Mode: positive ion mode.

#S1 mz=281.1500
134.0966 100 C9H12N+
162.0916 40 C10H12NO+
253.1552 20 C13H21N2O3+ (CO lost)
211.1445 16 C11H19N2O2+ (C3H2O2 lost)
161.1078 12 C10H13N2+
263.1290 11
217.1227 10
235.1327 10
203.1054 9
189.1276 9 C13H17O+ (CH4N2O3 lost)
175.1119 9 C12H15O+
221.1293 8 C12H17N2O2+ (C2H4O2 lost)
161.0961 7 C11H13O+
171.1171 7 C13H15+
133.1014 6 C10H13+
245.1177 6
99.0443 6 C5H7O2+
189.0912 6 C12H13O2+ (C2H8N2O2 lost)
119.0858 6 C9H11+
239.1401 6 C12H19N2O3+ (C2H2O lost)
105.0701 6 C8H9+
145.1015 6 C11H13+
147.1170 6 C11H15+
245.1543 5
107.0857 5 C8H11+
157.1014 5 C12H13+
147.0806 5 C10H11O+
263.1658 5
Interpretation: Ion formula probably C14H21N2O4+. The call may need more than this one scan. tR 350 s.

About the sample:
Source given for the study: environmental samples
Acquired on: Q Exactive
Study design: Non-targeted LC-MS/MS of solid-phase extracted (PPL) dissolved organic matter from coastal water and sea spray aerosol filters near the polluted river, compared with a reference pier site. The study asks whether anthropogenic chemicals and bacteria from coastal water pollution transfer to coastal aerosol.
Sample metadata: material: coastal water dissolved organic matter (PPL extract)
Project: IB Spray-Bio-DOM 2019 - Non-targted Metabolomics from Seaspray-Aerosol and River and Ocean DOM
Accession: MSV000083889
